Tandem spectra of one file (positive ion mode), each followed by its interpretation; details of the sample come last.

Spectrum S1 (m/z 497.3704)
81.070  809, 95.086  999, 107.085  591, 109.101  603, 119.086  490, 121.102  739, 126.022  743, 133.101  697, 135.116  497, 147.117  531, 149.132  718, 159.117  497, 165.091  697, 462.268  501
Low-mass fragments fit 159.117 C12H15+, 149.132 C11H17+, 147.117 C11H15+, 135.116 C10H15+, 133.101 C10H13+, 121.102 C9H13+, 119.086 C9H11+, 109.101 C8H13+, 107.085 C8H11+, 95.086 C7H11+, 81.070 C6H9+. RT 4.9 min.

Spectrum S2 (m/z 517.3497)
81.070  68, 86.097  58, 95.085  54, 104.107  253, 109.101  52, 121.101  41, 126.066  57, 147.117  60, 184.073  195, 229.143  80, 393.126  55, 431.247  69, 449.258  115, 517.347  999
Low-mass fragments fit 147.117 C11H15+, 121.101 C9H13+, 109.101 C8H13+, 104.107 C5H14NO+, 95.085 C7H11+, 86.097 C5H12N+, 81.070 C6H9+. Often a marker: 104.107 (choline); isomers are possible. RT 5.0 min.

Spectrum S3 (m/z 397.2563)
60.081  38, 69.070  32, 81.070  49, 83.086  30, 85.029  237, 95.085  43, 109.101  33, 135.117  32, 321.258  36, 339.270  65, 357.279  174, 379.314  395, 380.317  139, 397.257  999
Low-mass fragments fit 135.117 C10H15+, 109.101 C8H13+, 95.085 C7H11+, 85.029 C4H5O2+, 83.086 C6H11+, 81.070 C6H9+, 69.070 C5H9+, 60.081 C3H10N+. Often a marker: 85.029 (the acylcarnitine marker); isomers are possible. RT 5.0 min.

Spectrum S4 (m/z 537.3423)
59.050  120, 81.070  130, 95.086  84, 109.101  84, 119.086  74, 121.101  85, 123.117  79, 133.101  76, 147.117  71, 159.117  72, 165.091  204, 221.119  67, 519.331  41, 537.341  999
Formula candidates: C30H49O8+ (97% of fragment height). Top candidate: [M+H]+ of C30H48O8. Assuming C30H49O8+: fragments: 519.331 C30H47O7+, 221.119 C13H17O3+, 165.091 C10H13O2+, 159.117 C12H15+, 147.117 C11H15+, 133.101 C10H13+, 123.117 C9H15+, 121.101 C9H13+, 119.086 C9H11+, 109.101 C8H13+, 95.086 C7H11+, 81.070 C6H9+, 59.050 C3H7O+. Mass differences fit H2O to 519.331. RT 5.0 min.

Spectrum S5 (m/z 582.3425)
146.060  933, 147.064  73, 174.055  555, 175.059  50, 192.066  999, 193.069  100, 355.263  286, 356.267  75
C34H48NO7+; most likely C34H47NO7 as [M+H]+. No structure assigned. This scan alone may not settle the call. RT 5.0 min.
Candidates for C34H47NO7 [M+H]+, with the chance of each: CC(CCC(=O)O)C1CCC2C3C(O)CC4CC(OC(=O)CC5C(=O)Nc6ccccc65)CCC4(C)C3CC(O)C12C (in silico), p=15% | none of these, p=85%
Peak assignments: 146.060 C9H8NO+ | 174.055 C10H8NO2+ | 192.066 C10H10NO3+ | 355.263 C24H35O2+

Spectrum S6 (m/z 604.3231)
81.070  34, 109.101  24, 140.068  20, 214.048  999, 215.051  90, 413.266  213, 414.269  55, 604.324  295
Ion formula probably C34H47NNaO7+. RT 5.0 min.
Candidates for C34H47NO7 [M+Na]+, with the chance of each: CC(CCC(=O)O)C1CCC2C3C(O)CC4CC(OC(=O)CC5C(=O)Nc6ccccc65)CCC4(C)C3CC(O)C12C (in silico), p=23% | none of these, p=77%
Peak assignments: 214.048 C10H9NNaO3+ | 604.324 C34H47NNaO7+ (precursor)

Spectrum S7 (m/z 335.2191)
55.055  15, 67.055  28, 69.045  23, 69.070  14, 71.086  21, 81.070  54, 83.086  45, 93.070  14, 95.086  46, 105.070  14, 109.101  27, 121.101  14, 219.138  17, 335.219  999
Ion formula probably C20H31O4+. This scan alone may not settle the call. RT 5.0 min.
Peak assignments: 55.055 C4H7+ | 67.055 C5H7+ | 69.070 C5H9+ | 71.086 C5H11+ | 81.070 C6H9+ | 83.086 C6H11+ | 93.070 C7H9+ | 95.086 C7H11+ | 105.070 C8H9+ | 109.101 C8H13+ | 121.101 C9H13+ | 219.138 C14H19O2+ | 335.219 C20H31O4+ (precursor)

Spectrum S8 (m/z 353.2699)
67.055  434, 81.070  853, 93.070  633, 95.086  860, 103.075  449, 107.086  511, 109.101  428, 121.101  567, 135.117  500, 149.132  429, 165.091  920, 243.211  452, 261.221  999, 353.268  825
A weak lead: MG 18:3, C21H36O4, [M+H]+. RT 5.0 min.
Peak assignments: 67.055 C5H7+ | 81.070 C6H9+ | 93.070 C7H9+ | 95.086 C7H11+ | 103.075 C5H11O2+ | 107.086 C8H11+ | 109.101 C8H13+ | 121.101 C9H13+ | 135.117 C10H15+ | 149.132 C11H17+ | 165.091 C10H13O2+ | 243.211 C18H27+ | 261.221 C18H29O+ | 353.268 C21H37O4+ (precursor)

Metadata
Organism: Mus musculus
Mass spectrometer: Q Exactive
Study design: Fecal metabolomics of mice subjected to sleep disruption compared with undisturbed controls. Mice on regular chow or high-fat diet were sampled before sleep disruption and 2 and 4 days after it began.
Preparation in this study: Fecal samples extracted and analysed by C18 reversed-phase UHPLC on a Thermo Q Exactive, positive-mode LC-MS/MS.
Sample metadata: material: feces; treatment: sleep disruption; time: day 4 of sleep disruption; method: C18 RP UHPLC, Q Exactive, positive mode; medium: regular chow diet; strain: C57BL/6N; latitude and longitude as deposited: 42.06 N, 87.67 W
Study: ONR MouseStudy
MassIVE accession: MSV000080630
